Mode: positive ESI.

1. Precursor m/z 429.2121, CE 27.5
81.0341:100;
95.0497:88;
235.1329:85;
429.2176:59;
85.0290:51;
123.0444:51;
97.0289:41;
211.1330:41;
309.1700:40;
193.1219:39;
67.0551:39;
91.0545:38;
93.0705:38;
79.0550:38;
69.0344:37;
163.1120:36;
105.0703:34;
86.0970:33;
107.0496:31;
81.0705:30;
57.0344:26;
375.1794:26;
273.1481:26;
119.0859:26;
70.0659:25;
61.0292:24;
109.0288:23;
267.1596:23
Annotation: Mass differences fit C6H10O5 to 267.1596. By mass alone: 163.1120 C11H15O+, 123.0444 C7H7O2+, 119.0859 C9H11+, 109.0288 C6H5O2+, 107.0496 C7H7O+, 105.0703 C8H9+, 97.0289 C5H5O2+, 95.0497 C6H7O+, 93.0705 C7H9+, 91.0545 C7H7+, 86.0970 C5H12N+, 85.0290 C4H5O2+, 81.0705 C6H9+, 81.0341 C5H5O+. Commonly read as 91.0545 (benzyl or tropylium), 86.0970 (leucine or isoleucine immonium), though other structures fit. Formula: undetermined. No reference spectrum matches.

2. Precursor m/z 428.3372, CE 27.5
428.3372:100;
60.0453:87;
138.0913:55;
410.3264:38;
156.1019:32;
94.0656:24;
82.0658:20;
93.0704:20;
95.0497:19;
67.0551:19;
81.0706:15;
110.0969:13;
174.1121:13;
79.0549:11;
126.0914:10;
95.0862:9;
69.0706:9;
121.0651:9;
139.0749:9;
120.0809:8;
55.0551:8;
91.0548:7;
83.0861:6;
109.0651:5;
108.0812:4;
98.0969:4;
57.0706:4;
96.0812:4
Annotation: Best ion formula, uncertain: C24H46NO5+.
Peaks: 428.3372: C24H46NO5+ precursor; 410.3264: C24H44NO4+ loss of H2O; 174.1121: C8H16NO3+; 156.1019: C8H14NO2+; 139.0749: C8H11O2+; 138.0913: C8H12NO+; 126.0914: C7H12NO+; 121.0651: C8H9O+; 120.0809: C8H10N+; 110.0969: C7H12N+; 109.0651: C7H9O+; 108.0812: C7H10N+; 98.0969: C6H12N+; 96.0812: C6H10N+; 95.0862: C7H11+; 95.0497: C6H7O+; 94.0656: C6H8N+; 93.0704: C7H9+; 91.0548: C7H7+; 83.0861: C6H11+; 82.0658: C5H8N+; 81.0706: C6H9+; 79.0549: C6H7+; 69.0706: C5H9+; 67.0551: C5H7+; 60.0453: C2H6NO+; 57.0706: C4H9+; 55.0551: C4H7+

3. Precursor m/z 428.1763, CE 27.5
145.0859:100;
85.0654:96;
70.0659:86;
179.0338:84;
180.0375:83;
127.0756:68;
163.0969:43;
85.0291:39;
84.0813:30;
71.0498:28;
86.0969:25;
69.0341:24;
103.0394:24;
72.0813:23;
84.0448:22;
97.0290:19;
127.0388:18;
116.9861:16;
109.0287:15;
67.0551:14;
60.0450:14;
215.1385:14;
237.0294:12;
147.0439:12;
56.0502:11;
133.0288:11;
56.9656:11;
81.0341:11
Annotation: Best ion formula, uncertain: C16H30NO12+.
Peaks: 179.0338: C9H7O4+; 163.0969: C7H15O4+; 147.0439: C9H7O2+; 145.0859: C7H13O3+; 133.0288: C8H5O2+; 127.0756: C7H11O2+; 127.0388: C6H7O3+; 109.0287: C6H5O2+; 103.0394: C4H7O3+; 97.0290: C5H5O2+; 85.0654: C5H9O+; 85.0291: C4H5O2+; 81.0341: C5H5O+; 71.0498: C4H7O+; 69.0341: C4H5O+; 67.0551: C5H7+

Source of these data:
Organism listed for the study: Taraxacum mongolicum
Instrument: Q Exactive
Title: Reference metabolome of Taraxacum mongolicum, several tissues, redundant spectra removed
